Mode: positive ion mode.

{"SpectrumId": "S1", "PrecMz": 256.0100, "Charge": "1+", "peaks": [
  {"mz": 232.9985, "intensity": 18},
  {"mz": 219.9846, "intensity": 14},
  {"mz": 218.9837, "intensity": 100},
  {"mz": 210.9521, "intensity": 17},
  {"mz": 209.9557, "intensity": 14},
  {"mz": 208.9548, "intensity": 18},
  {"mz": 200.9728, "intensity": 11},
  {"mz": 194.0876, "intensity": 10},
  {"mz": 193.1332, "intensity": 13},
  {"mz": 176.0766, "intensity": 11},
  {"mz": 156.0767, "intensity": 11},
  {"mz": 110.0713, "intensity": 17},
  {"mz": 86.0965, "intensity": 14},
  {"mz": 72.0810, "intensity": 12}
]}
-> Precursor loses C2H7N to 210.9521. No confident formula. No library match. RT = 18 s

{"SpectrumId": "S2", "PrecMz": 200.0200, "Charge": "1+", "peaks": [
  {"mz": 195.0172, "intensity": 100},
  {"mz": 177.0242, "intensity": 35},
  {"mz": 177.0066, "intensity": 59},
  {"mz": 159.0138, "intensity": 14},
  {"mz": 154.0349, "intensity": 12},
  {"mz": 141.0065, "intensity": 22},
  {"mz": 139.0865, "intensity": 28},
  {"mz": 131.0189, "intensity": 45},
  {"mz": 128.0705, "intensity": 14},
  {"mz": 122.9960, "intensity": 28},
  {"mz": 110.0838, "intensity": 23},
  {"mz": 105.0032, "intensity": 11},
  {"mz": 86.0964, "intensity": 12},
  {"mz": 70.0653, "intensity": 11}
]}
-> No confident formula. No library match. RT = 18 s

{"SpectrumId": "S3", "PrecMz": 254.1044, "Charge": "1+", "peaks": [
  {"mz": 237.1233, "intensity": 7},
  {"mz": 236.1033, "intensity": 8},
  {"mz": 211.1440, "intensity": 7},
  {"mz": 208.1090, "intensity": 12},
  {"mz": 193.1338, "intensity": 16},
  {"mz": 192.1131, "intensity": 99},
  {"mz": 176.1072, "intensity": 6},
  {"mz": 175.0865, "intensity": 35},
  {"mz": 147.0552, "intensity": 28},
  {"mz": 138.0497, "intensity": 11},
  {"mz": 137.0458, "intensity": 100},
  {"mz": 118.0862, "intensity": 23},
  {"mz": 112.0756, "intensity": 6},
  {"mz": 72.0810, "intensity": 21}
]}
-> Fragments with one fitting formula: 118.0862 C5H12NO2+, 72.0810 C4H10N+. No confident formula. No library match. RT = 21 s

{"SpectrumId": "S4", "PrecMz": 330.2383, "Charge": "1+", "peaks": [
  {"mz": 244.1369, "intensity": 6},
  {"mz": 243.1337, "intensity": 100, "ion": "C11H19N2O4+ loss of C5H13N"},
  {"mz": 231.0973, "intensity": 7},
  {"mz": 225.1234, "intensity": 49},
  {"mz": 215.1386, "intensity": 6, "ion": "C10H19N2O3+ loss of C6H13NO"},
  {"mz": 197.1284, "intensity": 19, "ion": "C10H17N2O2+ loss of C6H15NO2"},
  {"mz": 187.1078, "intensity": 6, "ion": "C8H15N2O3+ loss of C8H17NO"},
  {"mz": 179.1178, "intensity": 23, "ion": "C10H15N2O+ loss of C6H17NO3"},
  {"mz": 116.0706, "intensity": 53, "ion": "C5H10NO2+"},
  {"mz": 112.0756, "intensity": 19, "ion": "C6H10NO+"},
  {"mz": 88.1121, "intensity": 26, "ion": "C5H14N+"},
  {"mz": 86.0964, "intensity": 9, "ion": "C5H12N+"},
  {"mz": 72.0810, "intensity": 25, "ion": "C4H10N+"},
  {"mz": 70.0654, "intensity": 26, "ion": "C4H8N+"}
]}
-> Tentative composition C16H32N3O4+. Confidence 0.63. RT = 30 s

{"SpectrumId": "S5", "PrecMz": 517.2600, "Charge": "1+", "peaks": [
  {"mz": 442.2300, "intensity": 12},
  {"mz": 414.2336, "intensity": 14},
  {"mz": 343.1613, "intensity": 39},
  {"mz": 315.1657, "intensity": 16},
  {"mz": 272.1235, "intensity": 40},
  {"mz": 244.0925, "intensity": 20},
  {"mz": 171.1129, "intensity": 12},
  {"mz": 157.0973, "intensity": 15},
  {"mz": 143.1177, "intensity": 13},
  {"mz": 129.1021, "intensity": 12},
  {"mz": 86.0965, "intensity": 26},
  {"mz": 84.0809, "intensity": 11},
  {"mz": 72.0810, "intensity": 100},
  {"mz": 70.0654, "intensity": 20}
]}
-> Precursor loses C2H5NO2 to 442.2300. Fragments with one fitting formula: 157.0973 C7H13N2O2+, 86.0965 C5H12N+, 84.0809 C5H10N+, 72.0810 C4H10N+, 70.0654 C4H8N+. Possible markers: 86.0965 (leucine or isoleucine immonium), 70.0654 (proline immonium). No confident formula. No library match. RT = 39 s

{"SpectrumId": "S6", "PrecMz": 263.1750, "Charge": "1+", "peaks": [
  {"mz": 142.0862, "intensity": 8, "ion": "C7H12NO2+ loss of C8H11N"},
  {"mz": 129.1020, "intensity": 2},
  {"mz": 128.0706, "intensity": 23, "ion": "C6H10NO2+ loss of C9H13N"},
  {"mz": 123.0998, "intensity": 4},
  {"mz": 122.0964, "intensity": 97, "ion": "C8H12N+ loss of C7H11NO2"},
  {"mz": 120.0808, "intensity": 4, "ion": "C8H10N+ loss of C7H13NO2"},
  {"mz": 110.0713, "intensity": 2},
  {"mz": 106.0731, "intensity": 3},
  {"mz": 105.0699, "intensity": 100, "ion": "C8H9+ loss of C7H14N2O2"},
  {"mz": 86.0965, "intensity": 11, "ion": "C5H12N+ loss of C10H11NO2"},
  {"mz": 84.0809, "intensity": 5, "ion": "C5H10N+ loss of C10H13NO2"},
  {"mz": 84.0445, "intensity": 3},
  {"mz": 72.0811, "intensity": 5, "ion": "C4H10N+ loss of C11H13NO2"},
  {"mz": 70.0655, "intensity": 5, "ion": "C4H8N+ loss of C11H15NO2"}
]}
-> Ion C15H23N2O2+, likely [M+H]+ of C15H22N2O2; structure open. Confidence 0.83. RT = 43 s

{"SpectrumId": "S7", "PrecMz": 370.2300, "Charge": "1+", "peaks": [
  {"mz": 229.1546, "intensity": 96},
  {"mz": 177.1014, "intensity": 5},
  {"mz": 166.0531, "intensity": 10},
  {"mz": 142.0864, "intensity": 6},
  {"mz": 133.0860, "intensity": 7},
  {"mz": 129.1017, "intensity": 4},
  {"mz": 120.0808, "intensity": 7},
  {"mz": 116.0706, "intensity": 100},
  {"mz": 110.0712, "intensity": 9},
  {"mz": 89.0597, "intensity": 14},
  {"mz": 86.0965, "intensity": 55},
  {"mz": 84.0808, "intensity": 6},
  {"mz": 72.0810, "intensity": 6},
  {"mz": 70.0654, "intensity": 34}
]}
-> Fragments with one fitting formula: 142.0864 C7H12NO2+, 133.0860 C6H13O3+, 120.0808 C8H10N+, 116.0706 C5H10NO2+, 110.0712 C5H8N3+, 89.0597 C4H9O2+, 86.0965 C5H12N+, 84.0808 C5H10N+, 72.0810 C4H10N+, 70.0654 C4H8N+. Possible markers: 86.0965 (leucine or isoleucine immonium), 70.0654 (proline immonium). No confident formula. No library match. RT = 44 s

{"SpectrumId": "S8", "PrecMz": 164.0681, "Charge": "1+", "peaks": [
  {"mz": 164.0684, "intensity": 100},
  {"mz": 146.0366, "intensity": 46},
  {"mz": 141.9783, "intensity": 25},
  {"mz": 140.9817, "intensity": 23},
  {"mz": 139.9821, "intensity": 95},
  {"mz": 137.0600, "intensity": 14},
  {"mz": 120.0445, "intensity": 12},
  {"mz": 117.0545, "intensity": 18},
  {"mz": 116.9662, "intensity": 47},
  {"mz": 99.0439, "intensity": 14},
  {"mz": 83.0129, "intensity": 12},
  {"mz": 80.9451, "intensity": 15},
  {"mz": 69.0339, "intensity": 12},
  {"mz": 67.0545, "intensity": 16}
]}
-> Ion formula C7H11NNaO2+; adduct and structure open. Another ion of the same compound would help confirm this. Much of the strong signal is not assigned to this ion. RT = 48 s

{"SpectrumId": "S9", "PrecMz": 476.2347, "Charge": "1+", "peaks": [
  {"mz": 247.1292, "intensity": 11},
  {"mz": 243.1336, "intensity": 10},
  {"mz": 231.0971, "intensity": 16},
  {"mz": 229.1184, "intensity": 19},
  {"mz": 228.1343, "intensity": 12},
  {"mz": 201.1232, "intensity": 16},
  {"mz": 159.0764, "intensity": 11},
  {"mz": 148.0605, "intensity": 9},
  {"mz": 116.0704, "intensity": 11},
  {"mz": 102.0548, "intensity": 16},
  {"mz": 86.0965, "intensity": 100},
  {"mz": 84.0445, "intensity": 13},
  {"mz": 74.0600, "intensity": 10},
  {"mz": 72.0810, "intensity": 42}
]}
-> Fragments with one fitting formula: 159.0764 C6H11N2O3+, 116.0704 C5H10NO2+, 102.0548 C4H8NO2+, 86.0965 C5H12N+, 84.0445 C4H6NO+, 74.0600 C3H8NO+, 72.0810 C4H10N+. Possible markers: 86.0965 (leucine or isoleucine immonium). Tentative formulas, best first: C19H34N5O9+ (score 0.11, explains 100%). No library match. RT = 50 s

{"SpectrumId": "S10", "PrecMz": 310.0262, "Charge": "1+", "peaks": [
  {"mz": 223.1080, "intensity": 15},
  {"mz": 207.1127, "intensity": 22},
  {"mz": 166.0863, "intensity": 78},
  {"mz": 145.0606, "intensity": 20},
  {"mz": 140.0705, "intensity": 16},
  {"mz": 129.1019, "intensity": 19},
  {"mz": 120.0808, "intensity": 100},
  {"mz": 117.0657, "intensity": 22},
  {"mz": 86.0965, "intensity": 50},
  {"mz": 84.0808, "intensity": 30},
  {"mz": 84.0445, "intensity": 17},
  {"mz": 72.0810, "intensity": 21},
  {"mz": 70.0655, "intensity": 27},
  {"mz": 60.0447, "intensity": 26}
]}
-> Fragments with one fitting formula: 86.0965 C5H12N+, 84.0808 C5H10N+, 84.0445 C4H6NO+, 72.0810 C4H10N+, 70.0655 C4H8N+, 60.0447 C2H6NO+. Possible markers: 86.0965 (leucine or isoleucine immonium), 84.0808 (lysine or pipecolate immonium), 84.0445 (glutamate or glutamine fragment). No confident formula. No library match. RT = 50 s

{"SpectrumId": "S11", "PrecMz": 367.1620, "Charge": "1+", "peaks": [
  {"mz": 223.1080, "intensity": 16, "ion": "C11H15N2O3+ loss of C5H8N2O3"},
  {"mz": 202.0824, "intensity": 22, "ion": "C7H12N3O4+ loss of C9H11NO2"},
  {"mz": 191.1177, "intensity": 13, "ion": "C11H15N2O+ loss of C5H8N2O5"},
  {"mz": 185.0556, "intensity": 9, "ion": "C7H9N2O4+ loss of C9H14N2O2"},
  {"mz": 166.0864, "intensity": 9, "ion": "C9H12NO2+"},
  {"mz": 157.0610, "intensity": 18, "ion": "C6H9N2O3+"},
  {"mz": 136.0757, "intensity": 14, "ion": "C8H10NO+"},
  {"mz": 120.0809, "intensity": 100, "ion": "C8H10N+"},
  {"mz": 116.0707, "intensity": 11, "ion": "C5H10NO2+"},
  {"mz": 115.0504, "intensity": 15, "ion": "C4H7N2O2+"},
  {"mz": 110.0714, "intensity": 15, "ion": "C5H8N3+"},
  {"mz": 86.0966, "intensity": 24, "ion": "C5H12N+"},
  {"mz": 72.0811, "intensity": 13, "ion": "C4H10N+"},
  {"mz": 60.0449, "intensity": 40, "ion": "C2H6NO+"}
]}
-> Tentative composition C16H23N4O6+. A better scan would help confirm this. Confidence 0.58. RT = 54 s.
Candidates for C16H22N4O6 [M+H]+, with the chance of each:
Asn-Ser-Phe, NC(=O)CC(N)C(=O)NC(CO)C(=O)NC(Cc1ccccc1)C(=O)O (25%)
Ser-Asn-Phe, NC(=O)CC(NC(=O)C(N)CO)C(=O)NC(Cc1ccccc1)C(=O)O (3%)
not listed (72%)

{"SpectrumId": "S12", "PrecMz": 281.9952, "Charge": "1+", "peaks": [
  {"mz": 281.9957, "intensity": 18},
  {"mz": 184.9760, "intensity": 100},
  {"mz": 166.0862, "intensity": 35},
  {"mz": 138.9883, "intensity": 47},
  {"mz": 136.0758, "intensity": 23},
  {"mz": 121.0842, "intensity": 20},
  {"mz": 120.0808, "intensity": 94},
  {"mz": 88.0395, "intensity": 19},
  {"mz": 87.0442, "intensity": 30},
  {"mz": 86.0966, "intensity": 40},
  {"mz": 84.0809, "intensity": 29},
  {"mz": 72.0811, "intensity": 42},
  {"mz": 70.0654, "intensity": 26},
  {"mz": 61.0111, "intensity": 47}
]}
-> Fragments with one fitting formula: 72.0811 C4H10N+, 70.0654 C4H8N+. Possible markers: 70.0654 (proline immonium). No confident formula. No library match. RT = 61 s

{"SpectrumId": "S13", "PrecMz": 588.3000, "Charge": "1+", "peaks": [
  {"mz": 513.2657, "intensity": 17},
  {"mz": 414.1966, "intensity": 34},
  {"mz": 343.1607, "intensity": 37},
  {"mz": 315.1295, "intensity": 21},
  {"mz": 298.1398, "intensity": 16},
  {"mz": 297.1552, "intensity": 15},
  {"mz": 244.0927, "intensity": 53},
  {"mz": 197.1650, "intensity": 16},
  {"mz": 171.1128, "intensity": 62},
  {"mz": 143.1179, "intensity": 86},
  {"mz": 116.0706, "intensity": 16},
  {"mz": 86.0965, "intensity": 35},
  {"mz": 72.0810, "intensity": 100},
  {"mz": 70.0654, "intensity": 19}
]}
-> Fragments with one fitting formula: 143.1179 C7H15N2O+, 116.0706 C5H10NO2+, 86.0965 C5H12N+, 72.0810 C4H10N+, 70.0654 C4H8N+. Possible markers: 86.0965 (leucine or isoleucine immonium), 70.0654 (proline immonium). No confident formula. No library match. RT = 64 s

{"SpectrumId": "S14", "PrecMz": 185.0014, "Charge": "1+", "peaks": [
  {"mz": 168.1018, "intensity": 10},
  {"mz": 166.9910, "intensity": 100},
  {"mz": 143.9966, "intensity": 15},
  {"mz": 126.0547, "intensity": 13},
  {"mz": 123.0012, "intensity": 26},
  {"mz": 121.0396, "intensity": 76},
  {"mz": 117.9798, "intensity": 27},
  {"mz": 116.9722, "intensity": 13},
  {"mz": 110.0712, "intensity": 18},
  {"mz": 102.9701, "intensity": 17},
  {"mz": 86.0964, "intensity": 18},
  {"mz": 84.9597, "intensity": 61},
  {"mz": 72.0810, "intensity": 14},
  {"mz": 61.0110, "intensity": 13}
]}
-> Ion C6H5N2O3S+, likely [M+H]+ of C6H4N2O3S; structure open. RT = 65 s

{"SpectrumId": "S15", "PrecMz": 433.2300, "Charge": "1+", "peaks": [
  {"mz": 243.1337, "intensity": 14, "ion": "C11H19N2O4+ loss of C7H14N2O4"},
  {"mz": 231.0976, "intensity": 11, "ion": "C9H15N2O5+"},
  {"mz": 203.1023, "intensity": 12, "ion": "C8H15N2O4+"},
  {"mz": 201.1233, "intensity": 17, "ion": "C9H17N2O3+"},
  {"mz": 173.1285, "intensity": 20, "ion": "C8H17N2O2+"},
  {"mz": 173.0922, "intensity": 14, "ion": "C7H13N2O3+"},
  {"mz": 159.1128, "intensity": 15, "ion": "C7H15N2O2+"},
  {"mz": 145.0969, "intensity": 13, "ion": "C6H13N2O2+"},
  {"mz": 132.1018, "intensity": 19, "ion": "C6H14NO2+"},
  {"mz": 102.0549, "intensity": 17, "ion": "C4H8NO2+"},
  {"mz": 86.0965, "intensity": 100, "ion": "C5H12N+"},
  {"mz": 74.0603, "intensity": 13, "ion": "C3H8NO+"},
  {"mz": 72.0810, "intensity": 62, "ion": "C4H10N+"},
  {"mz": 70.0655, "intensity": 14, "ion": "C4H8N+"}
]}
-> Ion C18H33N4O8+, likely [M+H]+ of C18H32N4O8; structure open. Likely class: Polypeptides. Confidence 0.89. RT = 76 s

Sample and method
Source given for the study: environmental samples
Instrument: Q Exactive
Study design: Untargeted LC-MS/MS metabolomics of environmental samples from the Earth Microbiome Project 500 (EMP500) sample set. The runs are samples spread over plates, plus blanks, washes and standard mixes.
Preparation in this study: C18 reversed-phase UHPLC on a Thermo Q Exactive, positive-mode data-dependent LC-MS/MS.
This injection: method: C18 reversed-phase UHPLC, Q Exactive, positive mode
Data set: EMP 500 Metabolomics
Accession: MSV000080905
